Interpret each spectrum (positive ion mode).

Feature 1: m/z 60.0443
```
peak 42.0337 / 3 "C2H4N+"
peak 43.0178 / 48 "C2H3O+"
peak 60.0443 / 100 "precursor"
```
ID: Composition C2H6NO+; not identified further. Likely class: Carboximidic acids and derivatives. Eluted at 0.8 min. Collision energy 50.

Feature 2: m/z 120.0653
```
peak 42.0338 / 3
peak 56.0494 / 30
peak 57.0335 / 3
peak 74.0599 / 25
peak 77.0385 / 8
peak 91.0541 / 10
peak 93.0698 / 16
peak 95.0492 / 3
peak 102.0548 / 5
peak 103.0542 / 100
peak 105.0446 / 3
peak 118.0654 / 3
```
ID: Composition C4H10NO3+; not identified further. Eluted at 0.7 min. Collision energy 50.

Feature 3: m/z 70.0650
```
peak 41.0384 / 1 "C3H5+"
peak 43.0542 / 1 "C3H7+"
peak 68.0494 / 1
peak 70.0651 / 100 "precursor"
```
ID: Composition C4H8N+; not identified further. Eluted at 0.8 min. Collision energy 50.

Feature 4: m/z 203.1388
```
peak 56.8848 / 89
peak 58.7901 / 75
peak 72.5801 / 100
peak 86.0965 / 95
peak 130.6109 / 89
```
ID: Composition C9H19N2O3+; not identified further. A better scan would help confirm this. Some main peaks are unassigned, so the spectrum may be mixed. Eluted at 0.7 min. Collision energy 50.

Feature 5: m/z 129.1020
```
peak 43.3617 / 11
peak 68.6409 / 11
peak 69.8506 / 11
peak 84.0445 / 35 "C4H6NO+"
peak 84.0807 / 100 "C5H10N+"
peak 92.4504 / 12
peak 129.1026 / 18 "precursor"
```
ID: C6H13N2O+; most likely C6H12N2O as [M+H]+. No structure assigned. Eluted at 0.7 min. Collision energy 50.

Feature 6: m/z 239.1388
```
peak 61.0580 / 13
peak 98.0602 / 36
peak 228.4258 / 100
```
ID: Composition C12H19N2O3+; not identified further. A better scan would help confirm this. Some main peaks are unassigned, so the spectrum may be mixed. Eluted at 0.7 min. Collision energy 50.

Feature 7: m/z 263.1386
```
peak 65.8886 / 5
peak 70.0650 / 100 "C4H8N+"
peak 86.0963 / 6 "C5H12N+"
peak 260.2604 / 5
```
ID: Best ion formula, uncertain: C14H19N2O3+. Eluted at 0.7 min. Collision energy 50.

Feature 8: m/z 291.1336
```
peak 50.2812 / 8
peak 57.2830 / 10
peak 59.2242 / 8
peak 64.3850 / 9
peak 74.1969 / 8
peak 85.8184 / 8
peak 98.0963 / 100 "C6H12N+"
peak 130.3819 / 7
peak 150.1890 / 10
peak 173.9116 / 9
peak 228.4109 / 19
```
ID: Best ion formula, uncertain: C15H19N2O4+. The spectrum may be mixed. Eluted at 0.7 min. Collision energy 50.

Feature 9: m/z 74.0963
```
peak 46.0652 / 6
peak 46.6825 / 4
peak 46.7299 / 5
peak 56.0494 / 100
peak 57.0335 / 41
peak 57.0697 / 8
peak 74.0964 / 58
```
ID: Best ion formula, uncertain: C4H12N+. The spectrum may be mixed. Eluted at 0.7 min. Collision energy 50.

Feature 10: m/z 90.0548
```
peak 41.7341 / 3
peak 44.0494 / 100 "C2H6N+"
peak 53.8879 / 3
peak 54.0752 / 2
peak 59.2438 / 3
peak 67.6525 / 2
peak 80.4270 / 3
```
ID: C3H8NO2+; most likely C3H7NO2 as [M+H]+. No structure assigned. A better scan would help confirm this. Eluted at 0.8 min. Collision energy 50.
Structure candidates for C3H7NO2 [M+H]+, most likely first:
Alanine, CC(N)C(=O)O 31%
Sarcosine, CNCC(=O)O 3%
beta-Alanine, NCCC(=O)O 3%
something else 63%

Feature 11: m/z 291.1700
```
peak 70.0651 / 9 "C4H8N+"
peak 88.5842 / 8
peak 98.0964 / 100 "C6H12N+"
peak 228.4180 / 41
```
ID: C16H23N2O3+; most likely C16H22N2O3 as [M+H]+. No structure assigned. Eluted at 0.7 min. Collision energy 50.
Structure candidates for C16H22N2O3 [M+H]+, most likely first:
ethyl piperidinoacetylaminobenzoate, CCOC(=O)c1ccc(NC(=O)CN2CCCCC2)cc1 33%
CN1CCCCC1C(=O)NC(Cc1ccccc1)C(=O)O 27%
something else 40%

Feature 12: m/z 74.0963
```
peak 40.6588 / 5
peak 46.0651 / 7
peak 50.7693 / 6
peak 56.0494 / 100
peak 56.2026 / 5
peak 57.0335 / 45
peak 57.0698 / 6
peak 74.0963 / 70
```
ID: Best ion formula, uncertain: C4H12N+. The spectrum may be mixed. Eluted at 0.8 min. Collision energy 50.

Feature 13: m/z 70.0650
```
peak 41.0385 / 1 "C3H5+"
peak 43.0541 / 1 "C3H7+"
peak 68.0493 / 1
peak 70.0650 / 100 "precursor"
```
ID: Composition C4H8N+; not identified further. Eluted at 0.7 min. Collision energy 50.

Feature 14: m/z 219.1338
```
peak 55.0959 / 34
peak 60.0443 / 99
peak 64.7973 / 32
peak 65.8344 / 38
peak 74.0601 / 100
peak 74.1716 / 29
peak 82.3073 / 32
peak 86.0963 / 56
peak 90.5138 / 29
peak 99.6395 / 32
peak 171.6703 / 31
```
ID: Composition C9H19N2O4+; not identified further. Some main peaks are unassigned, so the spectrum may be mixed. Eluted at 0.7 min. Collision energy 50.

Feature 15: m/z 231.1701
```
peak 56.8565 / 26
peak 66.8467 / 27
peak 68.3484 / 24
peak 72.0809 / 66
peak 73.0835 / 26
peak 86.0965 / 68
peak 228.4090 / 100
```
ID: Composition C11H23N2O3+; not identified further. Some main peaks are unassigned, so the spectrum may be mixed. Eluted at 0.7 min. Collision energy 50.

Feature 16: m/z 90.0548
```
peak 44.0494 / 100 "C2H6N+"
peak 50.5684 / 3
peak 90.0549 / 5 "precursor"
```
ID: Composition C3H8NO2+; not identified further. A better scan would help confirm this. Eluted at 0.7 min. Collision energy 50.
Structure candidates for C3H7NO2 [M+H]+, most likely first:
Alanine, CC(N)C(=O)O 23%
Sarcosine, CNCC(=O)O 3%
beta-Alanine, NCCC(=O)O 3%
something else 71%

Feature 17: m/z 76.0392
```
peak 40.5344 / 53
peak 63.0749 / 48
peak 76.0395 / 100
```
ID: Best ion formula, uncertain: C2H6NO2+. A better scan would help confirm this. Some main peaks are unassigned, so the spectrum may be mixed. Eluted at 0.8 min. Collision energy 50.

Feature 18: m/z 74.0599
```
peak 46.0652 / 9 "C2H8N+"
peak 53.2560 / 5
peak 56.0494 / 94 "C3H6N+"
peak 57.0334 / 57 "C3H5O+"
peak 57.0699 / 8
peak 69.5183 / 4
peak 74.0600 / 100 "precursor"
```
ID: C3H8NO+; most likely C3H7NO as [M+H]+. No structure assigned. Eluted at 0.8 min. Collision energy 50.
Structure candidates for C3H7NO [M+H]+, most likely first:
Aminoacetone, CC(=O)CN 39%
Propanamide, CCC(N)=O 9%
2-aminoprop-2-en-1-ol, C=C(N)CO 3%
something else 49%

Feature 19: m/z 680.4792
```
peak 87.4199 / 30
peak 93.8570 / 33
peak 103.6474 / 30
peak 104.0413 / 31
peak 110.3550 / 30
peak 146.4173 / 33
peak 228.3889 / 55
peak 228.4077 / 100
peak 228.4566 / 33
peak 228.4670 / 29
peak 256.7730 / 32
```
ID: Best ion formula, uncertain: C42H67NO4P+. A better scan would help confirm this. Some main peaks are unassigned, so the spectrum may be mixed. Eluted at 0.7 min. Collision energy 50.

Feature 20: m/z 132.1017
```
peak 41.0385 / 6 "C3H5+"
peak 44.0494 / 14 "C2H6N+"
peak 46.0287 / 4
peak 56.0494 / 12 "C3H6N+"
peak 57.0334 / 49 "C3H5O+"
peak 58.0287 / 18 "C2H4NO+"
peak 58.0650 / 6 "C3H8N+"
peak 68.0495 / 9 "C4H6N+"
peak 69.0334 / 4
peak 69.0697 / 8 "C5H9+"
peak 84.0441 / 8 "C4H6NO+"
peak 86.0600 / 8 "C4H8NO+"
peak 86.0963 / 100 "C5H12N+"
peak 114.0547 / 5
peak 132.1012 / 2 "precursor"
```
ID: Likely Leucine, CC(C)CC(N)C(=O)O or a close isomer (C6H13NO2, [M+H]+). Likely class: Carboxylic acids and derivatives. Eluted at 0.7 min. Collision energy 50.
Structure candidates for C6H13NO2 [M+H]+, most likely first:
Leucine, CC(C)CC(N)C(=O)O 82%
something else 18%

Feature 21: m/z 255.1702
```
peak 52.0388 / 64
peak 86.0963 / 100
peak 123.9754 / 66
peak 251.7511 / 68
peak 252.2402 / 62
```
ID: Composition C13H23N2O3+; not identified further. A better scan would help confirm this. Some main peaks are unassigned, so the spectrum may be mixed. Eluted at 0.8 min. Collision energy 50.

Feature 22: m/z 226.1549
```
peak 70.0652 / 66 "C4H8N+"
peak 84.0808 / 29 "C5H10N+"
peak 115.0863 / 19 "C5H11N2O+"
peak 125.0709 / 92 "C6H9N2O+"
peak 154.0747 / 17
peak 158.1098 / 18
peak 209.1277 / 100 "C11H17N2O2+"
```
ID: C11H20N3O2+; most likely C11H19N3O2 as [M+H]+. No structure assigned. Likely class: Carboxylic acids and derivatives. Eluted at 0.8 min. Collision energy 50.
Structure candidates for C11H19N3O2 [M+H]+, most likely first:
NCCCCC1NC(=O)C2CCCN2C1=O 30%
something else 70%

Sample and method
Organism or sample type: Escherichia coli
Acquired on: Thermo Orbitrap Exploris 240
Sample: strain: clinical isolate; material: culture supernatant; time: 4 h; dose: 4x MIC
Study: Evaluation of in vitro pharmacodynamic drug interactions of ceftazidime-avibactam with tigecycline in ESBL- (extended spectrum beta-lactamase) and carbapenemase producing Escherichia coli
